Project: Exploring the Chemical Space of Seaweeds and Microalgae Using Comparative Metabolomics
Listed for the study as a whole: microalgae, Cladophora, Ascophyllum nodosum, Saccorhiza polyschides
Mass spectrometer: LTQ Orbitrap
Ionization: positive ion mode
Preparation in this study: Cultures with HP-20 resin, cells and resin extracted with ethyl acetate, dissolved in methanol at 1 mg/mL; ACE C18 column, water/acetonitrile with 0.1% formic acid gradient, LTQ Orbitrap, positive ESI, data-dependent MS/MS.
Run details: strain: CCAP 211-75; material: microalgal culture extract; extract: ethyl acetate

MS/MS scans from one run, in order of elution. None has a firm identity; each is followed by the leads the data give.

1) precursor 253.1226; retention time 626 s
strong (>30%): 105.0336 [C7H5O+] 205.0382
medium (5-30%): 72.9618 75.0626 82.0145 113.0111 135.1194 140.0944 159.1233 163.0474 171.9132 185.1423 199.0609 205.0540 213.8301 244.9882 249.8650 253.1230 [C17H17O2+ (precursor)]
weak (<5%): 63.0498 67.9801 119.0283 146.0447
-> Best ion formula, uncertain: C17H17O2+. A better scan would help confirm this.

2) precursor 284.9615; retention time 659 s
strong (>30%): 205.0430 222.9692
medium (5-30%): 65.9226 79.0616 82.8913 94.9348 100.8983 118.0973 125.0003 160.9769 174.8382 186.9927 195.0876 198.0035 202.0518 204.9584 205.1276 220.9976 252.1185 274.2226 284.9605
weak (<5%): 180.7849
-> Composition C6H13Cl3O4P+; not identified further. A better scan would help confirm this.

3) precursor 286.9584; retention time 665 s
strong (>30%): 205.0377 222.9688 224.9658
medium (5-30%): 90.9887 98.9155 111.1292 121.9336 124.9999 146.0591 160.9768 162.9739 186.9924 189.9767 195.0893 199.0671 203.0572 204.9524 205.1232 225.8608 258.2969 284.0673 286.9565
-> Reads as inorganic or metal-containing ion.

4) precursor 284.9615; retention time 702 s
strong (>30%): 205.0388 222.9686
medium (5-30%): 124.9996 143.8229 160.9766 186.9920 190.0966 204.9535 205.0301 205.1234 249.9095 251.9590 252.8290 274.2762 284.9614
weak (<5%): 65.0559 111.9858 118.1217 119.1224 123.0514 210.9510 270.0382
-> Tentatively Tris(2-chloroethyl) phosphate, O=P(OCCCl)(OCCCl)OCCCl (C6H12Cl3O4P, [M+H]+). A better scan would help confirm this.
Chance of each structure for C6H12Cl3O4P [M+H]+: Tris(2-chloroethyl) phosphate, O=P(OCCCl)(OCCCl)OCCCl (0.57); none of these (0.43)

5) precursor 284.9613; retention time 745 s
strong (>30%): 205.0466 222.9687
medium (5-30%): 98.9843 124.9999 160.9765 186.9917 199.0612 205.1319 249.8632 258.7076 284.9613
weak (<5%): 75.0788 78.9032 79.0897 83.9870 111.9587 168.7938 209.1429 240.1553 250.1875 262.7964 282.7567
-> [M+H]+ of C6H12Cl3O4P, probably Tris(2-chloroethyl) phosphate, O=P(OCCCl)(OCCCl)OCCCl. Likely class: Organic phosphoric acids and derivatives. A better scan would help confirm this.
Chance of each structure for C6H12Cl3O4P [M+H]+: Tris(2-chloroethyl) phosphate, O=P(OCCCl)(OCCCl)OCCCl (0.85); none of these (0.15)

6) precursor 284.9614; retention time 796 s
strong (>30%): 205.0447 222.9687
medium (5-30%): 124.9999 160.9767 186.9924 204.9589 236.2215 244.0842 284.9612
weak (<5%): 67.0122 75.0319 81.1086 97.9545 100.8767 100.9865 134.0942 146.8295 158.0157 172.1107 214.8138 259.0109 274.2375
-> [M+H]+ of C6H12Cl3O4P, probably Tris(2-chloroethyl) phosphate, O=P(OCCCl)(OCCCl)OCCCl. A better scan would help confirm this.
Chance of each structure for C6H12Cl3O4P [M+H]+: Tris(2-chloroethyl) phosphate, O=P(OCCCl)(OCCCl)OCCCl (0.89); none of these (0.11)

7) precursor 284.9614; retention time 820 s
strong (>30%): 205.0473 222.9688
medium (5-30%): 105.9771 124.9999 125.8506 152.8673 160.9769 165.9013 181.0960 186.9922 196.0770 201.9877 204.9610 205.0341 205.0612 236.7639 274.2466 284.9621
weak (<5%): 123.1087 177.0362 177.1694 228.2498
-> [M+H]+ of C6H12Cl3O4P, probably Tris(2-chloroethyl) phosphate, O=P(OCCCl)(OCCCl)OCCCl. A better scan would help confirm this.
Chance of each structure for C6H12Cl3O4P [M+H]+: Tris(2-chloroethyl) phosphate, O=P(OCCCl)(OCCCl)OCCCl (0.89); none of these (0.11)

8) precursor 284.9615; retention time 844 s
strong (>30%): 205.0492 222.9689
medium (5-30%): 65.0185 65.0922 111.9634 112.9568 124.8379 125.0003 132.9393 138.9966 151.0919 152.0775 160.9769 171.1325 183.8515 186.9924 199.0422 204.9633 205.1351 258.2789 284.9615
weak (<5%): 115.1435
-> Composition C6H13Cl3O4P+; not identified further. A better scan would help confirm this.

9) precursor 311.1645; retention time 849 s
strong (>30%): 135.0446 [C8H7O2+] 161.0967 [C11H13O+] 205.0485
medium (5-30%): 195.0884 204.9626 205.0396 206.0567 284.0685 304.0244
weak (<5%): 75.0327 78.9570 95.9825 123.8524 174.1711 175.2229 177.1410 205.1331 221.9182 246.8713 272.0650 290.3209
-> Tentatively Avobenzone, COc1ccc(C(=O)CC(=O)c2ccc(C(C)(C)C)cc2)cc1 or a related isomer (C20H22O3, [M+H]+). Likely class: Linear 1,3-diarylpropanoids. A better scan would help confirm this.
Chance of each structure for C20H22O3 [M+H]+: Avobenzone, COc1ccc(C(=O)CC(=O)c2ccc(C(C)(C)C)cc2)cc1 (0.39); none of these (0.61)

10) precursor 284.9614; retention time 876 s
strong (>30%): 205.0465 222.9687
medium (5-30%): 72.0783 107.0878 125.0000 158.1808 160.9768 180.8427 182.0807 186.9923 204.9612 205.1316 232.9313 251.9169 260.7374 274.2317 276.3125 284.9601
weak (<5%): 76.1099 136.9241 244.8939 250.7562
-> [M+H]+ of C6H12Cl3O4P, probably Tris(2-chloroethyl) phosphate, O=P(OCCCl)(OCCCl)OCCCl. Likely class: Organic phosphoric acids and derivatives. A better scan would help confirm this.
Chance of each structure for C6H12Cl3O4P [M+H]+: Tris(2-chloroethyl) phosphate, O=P(OCCCl)(OCCCl)OCCCl (0.89); none of these (0.11)

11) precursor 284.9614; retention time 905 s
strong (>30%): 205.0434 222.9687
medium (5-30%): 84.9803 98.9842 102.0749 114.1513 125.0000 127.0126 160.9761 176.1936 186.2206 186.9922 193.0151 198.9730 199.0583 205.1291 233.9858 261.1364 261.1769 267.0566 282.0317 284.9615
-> [M+H]+ of C6H12Cl3O4P, probably Tris(2-chloroethyl) phosphate, O=P(OCCCl)(OCCCl)OCCCl. A better scan would help confirm this.
Chance of each structure for C6H12Cl3O4P [M+H]+: Tris(2-chloroethyl) phosphate, O=P(OCCCl)(OCCCl)OCCCl (0.84); none of these (0.16)

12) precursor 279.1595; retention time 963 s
strong (>30%): 149.0233 [C8H5O3+] 205.0468
medium (5-30%): 70.0107 76.9859 85.0018 111.0169 184.1759 188.8018 198.1943 199.0638 204.9614 205.0554 205.0861 [C12H13O3+ loss of C4H10O] 205.1321 218.8502 220.9672 247.9416 249.8597
weak (<5%): 133.9968
-> Tentatively Dibutyl phthalate, CCCCOC(=O)c1ccccc1C(=O)OCCCC or a related isomer (C16H22O4, [M+H]+).
Chance of each structure for C16H22O4 [M+H]+: Dibutyl phthalate, CCCCOC(=O)c1ccccc1C(=O)OCCCC (0.39); Butyl isobutyl phthalate, CCCCOC(=O)c1ccccc1C(=O)OCC(C)C (0.07); Diisobutyl phthalate, CC(C)COC(=O)c1ccccc1C(=O)OCC(C)C (0.04); none of these (0.50)

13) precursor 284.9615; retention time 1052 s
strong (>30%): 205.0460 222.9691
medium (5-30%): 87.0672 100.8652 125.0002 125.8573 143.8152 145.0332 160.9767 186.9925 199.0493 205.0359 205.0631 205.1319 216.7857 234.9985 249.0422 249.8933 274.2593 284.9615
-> Composition C6H13Cl3O4P+; not identified further. A better scan would help confirm this.

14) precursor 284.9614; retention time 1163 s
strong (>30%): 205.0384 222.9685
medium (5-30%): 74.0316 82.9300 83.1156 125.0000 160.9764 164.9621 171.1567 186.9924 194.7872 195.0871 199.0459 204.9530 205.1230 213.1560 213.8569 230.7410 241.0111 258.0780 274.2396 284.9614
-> [M+H]+ of C6H12Cl3O4P, probably Tris(2-chloroethyl) phosphate, O=P(OCCCl)(OCCCl)OCCCl. Likely class: Organic phosphoric acids and derivatives. A better scan would help confirm this.
Chance of each structure for C6H12Cl3O4P [M+H]+: Tris(2-chloroethyl) phosphate, O=P(OCCCl)(OCCCl)OCCCl (0.89); none of these (0.11)

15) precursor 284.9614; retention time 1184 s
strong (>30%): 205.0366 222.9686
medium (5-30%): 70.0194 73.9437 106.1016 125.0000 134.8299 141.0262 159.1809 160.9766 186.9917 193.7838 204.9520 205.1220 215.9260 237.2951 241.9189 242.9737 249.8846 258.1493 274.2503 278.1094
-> Tentatively Tris(2-chloroethyl) phosphate, O=P(OCCCl)(OCCCl)OCCCl (C6H12Cl3O4P, [M+H]+). Likely class: Organic phosphoric acids and derivatives. A better scan would help confirm this.
Chance of each structure for C6H12Cl3O4P [M+H]+: Tris(2-chloroethyl) phosphate, O=P(OCCCl)(OCCCl)OCCCl (0.67); 2-[bis(2-chloroethoxy)phosphoryl]ethyl hypochlorite, O=P(CCOCl)(OCCCl)OCCCl (0.04); none of these (0.29)

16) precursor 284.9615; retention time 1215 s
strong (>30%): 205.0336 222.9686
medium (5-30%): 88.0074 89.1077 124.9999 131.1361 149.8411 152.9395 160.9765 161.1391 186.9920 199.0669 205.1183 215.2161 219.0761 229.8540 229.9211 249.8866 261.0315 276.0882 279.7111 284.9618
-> Tentatively Tris(2-chloroethyl) phosphate, O=P(OCCCl)(OCCCl)OCCCl (C6H12Cl3O4P, [M+H]+). Likely class: Organic phosphoric acids and derivatives. A better scan would help confirm this.
Chance of each structure for C6H12Cl3O4P [M+H]+: Tris(2-chloroethyl) phosphate, O=P(OCCCl)(OCCCl)OCCCl (0.65); 2-[bis(2-chloroethoxy)phosphoryl]ethyl hypochlorite, O=P(CCOCl)(OCCCl)OCCCl (0.03); none of these (0.32)

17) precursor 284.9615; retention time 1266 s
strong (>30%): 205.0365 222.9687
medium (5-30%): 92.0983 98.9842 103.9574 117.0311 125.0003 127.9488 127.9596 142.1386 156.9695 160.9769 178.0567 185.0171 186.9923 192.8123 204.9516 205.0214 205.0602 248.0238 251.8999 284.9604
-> Composition C6H13Cl3O4P+; not identified further. A better scan would help confirm this.

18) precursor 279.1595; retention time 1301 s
strong (>30%): 133.0648 [C9H9O+] 205.0360
medium (5-30%): 121.8859 149.0233 [C8H5O3+] 198.9917 204.9510 213.9795
weak (<5%): 76.0604 136.0569 142.1872 258.9677
-> Likely formula C16H22O4 ([M+H]+, ion C16H23O4+).

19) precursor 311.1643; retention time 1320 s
strong (>30%): 161.0961 [C11H13O+] 205.0347
medium (5-30%): 135.0442 [C8H7O2+] 148.9123 177.0548 [C10H9O3+] 199.0600 203.1065 [C13H15O2+] 205.0181 205.0491 205.1201 237.0914 [C16H13O2+ loss of C4H10O] 255.1021 [C16H15O3+ loss of C4H8] 284.0662 311.1638 [C20H23O3+ (precursor)]
weak (<5%): 79.9776 86.0698 123.8456 153.8276 159.8519 188.0401 247.8468 260.3046
-> Tentatively Avobenzone, COc1ccc(C(=O)CC(=O)c2ccc(C(C)(C)C)cc2)cc1 (C20H22O3, [M+H]+). Likely class: Linear 1,3-diarylpropanoids. A better scan would help confirm this.
Chance of each structure for C20H22O3 [M+H]+: Avobenzone, COc1ccc(C(=O)CC(=O)c2ccc(C(C)(C)C)cc2)cc1 (0.54); none of these (0.46)

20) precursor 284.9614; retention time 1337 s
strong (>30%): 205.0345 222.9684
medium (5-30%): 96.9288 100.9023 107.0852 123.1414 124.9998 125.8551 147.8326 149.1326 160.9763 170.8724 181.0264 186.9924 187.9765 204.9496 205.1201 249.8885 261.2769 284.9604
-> [M+H]+ of C6H12Cl3O4P, probably Tris(2-chloroethyl) phosphate, O=P(OCCCl)(OCCCl)OCCCl. A better scan would help confirm this.
Chance of each structure for C6H12Cl3O4P [M+H]+: Tris(2-chloroethyl) phosphate, O=P(OCCCl)(OCCCl)OCCCl (0.84); none of these (0.16)

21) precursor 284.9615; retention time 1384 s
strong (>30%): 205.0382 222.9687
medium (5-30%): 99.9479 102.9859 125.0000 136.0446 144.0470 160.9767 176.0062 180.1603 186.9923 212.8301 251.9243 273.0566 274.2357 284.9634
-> Composition C6H13Cl3O4P+; not identified further. A better scan would help confirm this.

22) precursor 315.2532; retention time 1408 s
strong (>30%): 185.1175 [C10H17O3+] 203.1278 [C10H19O4+] 259.1902 [C14H27O4+ loss of C4H8]
medium (5-30%): 205.0281 205.0373 284.0669
weak (<5%): 98.9368 121.1016 143.8130 188.2426 193.2318 202.8465 204.9520 205.0461 205.1223 250.1356 251.9056 258.8430 261.3202 282.2077 290.3623 300.7745
-> Tentatively Dibutyl sebacate, CCCCOC(=O)CCCCCCCCC(=O)OCCCC or a related isomer (C18H34O4, [M+H]+). Likely class: Fatty Acyls. A better scan would help confirm this.
Chance of each structure for C18H34O4 [M+H]+: Dibutyl sebacate, CCCCOC(=O)CCCCCCCCC(=O)OCCCC (0.35); 10-octoxy-10-oxodecanoic acid, CCCCCCCCOC(=O)CCCCCCCCC(=O)O (0.03); none of these (0.62)
